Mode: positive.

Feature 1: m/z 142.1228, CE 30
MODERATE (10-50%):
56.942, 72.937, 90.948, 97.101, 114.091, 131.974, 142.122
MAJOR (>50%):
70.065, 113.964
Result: Composition C8H16NO+; not identified further. May be an in-source fragment. The spectrum may be mixed. Eluted at 895 s.

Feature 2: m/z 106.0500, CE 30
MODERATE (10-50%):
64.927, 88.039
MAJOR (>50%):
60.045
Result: Neutral losses: H2O to 88.039, CH2O2 to 60.045. [M+H]+ of C3H7NO3; best candidate, uncertain: SERINE, NC(CO)C(=O)O. Estimated probability 0.62. Eluted at 892 s.
Chance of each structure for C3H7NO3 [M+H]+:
SERINE, NC(CO)C(=O)O: 0.62
other: 0.38

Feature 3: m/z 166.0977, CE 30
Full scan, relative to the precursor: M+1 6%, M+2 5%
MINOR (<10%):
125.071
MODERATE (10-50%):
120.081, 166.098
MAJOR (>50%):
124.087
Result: Neutral losses: C2H2O to 124.087. Likely formula C8H11N3O ([M+H]+, ion C8H12N3O+). Estimated probability 0.86. Eluted at 890 s.

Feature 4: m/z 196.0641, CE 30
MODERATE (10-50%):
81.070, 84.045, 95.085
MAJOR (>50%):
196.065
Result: Likely formula C6H13NO4S ([M+H]+, ion C6H14NO4S+). This scan alone may not settle the call. Estimated probability 0.79. The spectrum may be mixed. Eluted at 896 s.
Chance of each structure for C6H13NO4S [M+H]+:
MES, O=S(=O)(O)CCN1CCOCC1: 0.10
other: 0.90

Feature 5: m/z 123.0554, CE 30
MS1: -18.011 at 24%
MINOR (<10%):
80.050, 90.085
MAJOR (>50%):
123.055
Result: Neutral losses: HNCO to 80.050. [M+H]+ of C6H6N2O, probably Nicotinamide, NC(=O)c1cccnc1. Class: Pyridines and derivatives. This scan alone may not settle the call. Estimated probability 0.86. Eluted at 896 s.
Chance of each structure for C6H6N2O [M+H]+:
Nicotinamide, NC(=O)c1cccnc1: 0.86
Isonicotinamide, NC(=O)c1ccncc1: 0.04
other: 0.10

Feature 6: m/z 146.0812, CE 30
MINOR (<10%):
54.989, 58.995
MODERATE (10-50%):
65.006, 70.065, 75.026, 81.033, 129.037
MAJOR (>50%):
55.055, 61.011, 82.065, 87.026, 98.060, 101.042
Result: Neutral losses: CH2O2 + H2O to 82.065. [M+H]+ of C6H11NO3; a weak lead is N-Isobutyrylglycine, CC(C)C(=O)NCC(=O)O or something close to it. The spectrum may be mixed. Eluted at 889 s.

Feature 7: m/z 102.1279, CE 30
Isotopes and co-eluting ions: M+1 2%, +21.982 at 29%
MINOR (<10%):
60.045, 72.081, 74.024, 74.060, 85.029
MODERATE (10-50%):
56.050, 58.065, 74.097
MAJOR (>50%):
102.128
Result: Neutral losses: C2H4 to 74.097. Likely formula C6H15N ([M+H]+, ion C6H16N+). Class: Organonitrogen compounds. Estimated probability 0.88. Eluted at 891 s.
Chance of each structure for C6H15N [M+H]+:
Triethylamine, CCN(CC)CC: 0.43
other: 0.57

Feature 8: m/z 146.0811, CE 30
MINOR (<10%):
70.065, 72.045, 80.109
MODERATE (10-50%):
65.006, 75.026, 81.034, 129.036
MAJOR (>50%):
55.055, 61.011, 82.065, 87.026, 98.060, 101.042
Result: Neutral losses: CH2O2 + H2O to 82.065. [M+H]+ of C6H11NO3; a weak lead is N-Isobutyrylglycine, CC(C)C(=O)NCC(=O)O or something close to it. The spectrum may be mixed. Eluted at 892 s.

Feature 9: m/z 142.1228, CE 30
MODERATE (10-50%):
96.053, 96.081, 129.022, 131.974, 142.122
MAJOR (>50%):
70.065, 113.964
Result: Ion formula probably C8H16NO+. Some main peaks are unassigned, so the spectrum may be mixed. The spectrum may be mixed. Eluted at 892 s.

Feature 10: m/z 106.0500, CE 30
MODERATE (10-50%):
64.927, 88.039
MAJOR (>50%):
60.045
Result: Neutral losses: H2O to 88.039, CH2O2 to 60.045. [M+H]+ of C3H7NO3; best candidate, uncertain: SERINE, NC(CO)C(=O)O. Class: Carboxylic acids and derivatives. Estimated probability 0.62. Eluted at 889 s.
Chance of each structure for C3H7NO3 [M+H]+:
SERINE, NC(CO)C(=O)O: 0.62
other: 0.38

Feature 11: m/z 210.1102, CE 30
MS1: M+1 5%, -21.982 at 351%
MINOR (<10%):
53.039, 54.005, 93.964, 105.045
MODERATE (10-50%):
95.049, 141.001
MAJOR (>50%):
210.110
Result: Composition C9H17NNaO3+; not identified further. Another ion of the same compound would help confirm this. Eluted at 895 s.

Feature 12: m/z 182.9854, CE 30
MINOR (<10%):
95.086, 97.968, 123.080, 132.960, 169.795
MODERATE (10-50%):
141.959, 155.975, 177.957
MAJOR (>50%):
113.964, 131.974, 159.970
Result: Reads as inorganic or metal-containing ion. Estimated probability 0.80. Eluted at 893 s.

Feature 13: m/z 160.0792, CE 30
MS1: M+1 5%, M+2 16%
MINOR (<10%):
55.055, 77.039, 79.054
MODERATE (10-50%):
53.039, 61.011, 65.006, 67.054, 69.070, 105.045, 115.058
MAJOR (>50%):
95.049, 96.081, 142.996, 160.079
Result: Neutral losses: CH3NO to 115.058. [M+H]+ of C7H13NOS; best candidate, uncertain: 6-methylsulfinylhexanenitrile, C[S+]([O-])CCCCCC#N. Estimated probability 0.52. Eluted at 890 s.
Chance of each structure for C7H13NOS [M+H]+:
6-methylsulfinylhexanenitrile, C[S+]([O-])CCCCCC#N: 0.52
6-(methylthio)hexanenitrile oxide, CSCCCCCC#[N+][O-]: 0.07
other: 0.41

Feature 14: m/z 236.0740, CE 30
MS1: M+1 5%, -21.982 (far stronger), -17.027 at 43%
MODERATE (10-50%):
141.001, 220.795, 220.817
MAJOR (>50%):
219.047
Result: Neutral losses: NH3 to 219.047. Ion formula probably C12H14NO2S+. Estimated probability 0.54. Eluted at 892 s.

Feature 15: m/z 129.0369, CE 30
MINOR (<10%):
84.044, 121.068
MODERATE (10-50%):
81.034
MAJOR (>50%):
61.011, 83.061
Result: [M+H]+ of C6H8OS; best candidate, uncertain: Furfuryl methyl sulfide, CSCc1ccco1. Estimated probability 0.64. The spectrum may be mixed. Eluted at 891 s.
Chance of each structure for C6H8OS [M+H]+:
Furfuryl methyl sulfide, CSCc1ccco1: 0.64
other: 0.36

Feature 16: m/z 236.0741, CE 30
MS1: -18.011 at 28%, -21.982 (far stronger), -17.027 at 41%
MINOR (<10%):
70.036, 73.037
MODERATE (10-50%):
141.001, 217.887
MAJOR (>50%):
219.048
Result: Neutral losses: NH3 to 219.048. Ion formula probably C12H14NO2S+. Estimated probability 0.89. Eluted at 896 s.

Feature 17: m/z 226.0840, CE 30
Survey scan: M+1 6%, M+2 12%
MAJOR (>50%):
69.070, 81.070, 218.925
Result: Likely formula C9H17NO3 ([M+K]+, ion C9H17KNO3+). Class: Fatty Acyls. Another ion of the same compound would help confirm this. Estimated probability 0.90. Eluted at 890 s.

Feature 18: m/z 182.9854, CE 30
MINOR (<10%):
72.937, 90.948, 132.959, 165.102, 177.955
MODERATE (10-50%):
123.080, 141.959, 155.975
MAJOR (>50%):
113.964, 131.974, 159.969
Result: Reads as inorganic or metal-containing ion. Estimated probability 0.80. Eluted at 890 s.

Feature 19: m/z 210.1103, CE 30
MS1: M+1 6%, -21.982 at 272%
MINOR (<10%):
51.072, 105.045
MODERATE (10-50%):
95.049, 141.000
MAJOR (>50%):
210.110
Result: Composition C9H17NNaO3+; not identified further. Another ion of the same compound would help confirm this. Eluted at 891 s.

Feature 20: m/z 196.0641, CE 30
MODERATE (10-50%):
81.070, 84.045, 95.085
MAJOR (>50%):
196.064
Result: Likely formula C6H13NO4S ([M+H]+, ion C6H14NO4S+). This scan alone may not settle the call. Estimated probability 0.79. The spectrum may be mixed. Eluted at 890 s.
Chance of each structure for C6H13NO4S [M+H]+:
MES, O=S(=O)(O)CCN1CCOCC1: 0.10
other: 0.90

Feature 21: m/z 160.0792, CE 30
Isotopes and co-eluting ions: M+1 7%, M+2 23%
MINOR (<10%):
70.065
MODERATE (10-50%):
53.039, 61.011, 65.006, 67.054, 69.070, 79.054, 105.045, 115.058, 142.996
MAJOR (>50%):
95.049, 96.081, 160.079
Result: Neutral losses: CH3NO to 115.058. [M+H]+ of C7H13NOS; best candidate, uncertain: 6-methylsulfinylhexanenitrile, C[S+]([O-])CCCCCC#N. Estimated probability 0.52. Eluted at 893 s.
Chance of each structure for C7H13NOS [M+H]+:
6-methylsulfinylhexanenitrile, C[S+]([O-])CCCCCC#N: 0.52
6-(methylthio)hexanenitrile oxide, CSCCCCCC#[N+][O-]: 0.07
other: 0.41

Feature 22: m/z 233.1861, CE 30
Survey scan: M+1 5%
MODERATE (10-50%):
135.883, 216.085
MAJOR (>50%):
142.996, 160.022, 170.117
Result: Ion formula probably C11H25N2O3+. Some main peaks are unassigned, so the spectrum may be mixed. Eluted at 893 s.

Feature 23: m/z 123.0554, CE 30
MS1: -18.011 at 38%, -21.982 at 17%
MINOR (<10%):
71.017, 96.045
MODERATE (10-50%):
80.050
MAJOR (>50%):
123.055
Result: Neutral losses: HCN to 96.045, HNCO to 80.050. [M+H]+ of C6H6N2O; best candidate, uncertain: Nicotinamide, NC(=O)c1cccnc1. Estimated probability 0.60. Eluted at 892 s.
Chance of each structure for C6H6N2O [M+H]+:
Nicotinamide, NC(=O)c1cccnc1: 0.60
Isonicotinamide, NC(=O)c1ccncc1: 0.13
other: 0.27

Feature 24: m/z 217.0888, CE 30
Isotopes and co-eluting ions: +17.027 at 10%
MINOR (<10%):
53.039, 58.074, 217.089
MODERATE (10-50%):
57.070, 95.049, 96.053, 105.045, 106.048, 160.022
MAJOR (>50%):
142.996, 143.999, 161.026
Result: Reads as magnesium adduct ion (MgC4H16N3O4Na+). Estimated probability 0.55. Eluted at 890 s.

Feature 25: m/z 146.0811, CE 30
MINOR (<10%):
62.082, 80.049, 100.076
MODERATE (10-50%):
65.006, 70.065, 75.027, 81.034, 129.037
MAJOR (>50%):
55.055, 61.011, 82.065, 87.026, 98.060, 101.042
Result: Neutral losses: CH2O2 + H2O to 82.065. Composition C6H12NO3+; not identified further. The spectrum may be mixed. Eluted at 896 s.

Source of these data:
Species: Arabidopsis thaliana
Mass spectrometer: Thermo Q Exactive HF hybrid Orbitrap
Method: HILIC amide, positive mode
Material: plant tissue
Project: Arabidopsis Nit1 knockout metabolomics
Accession: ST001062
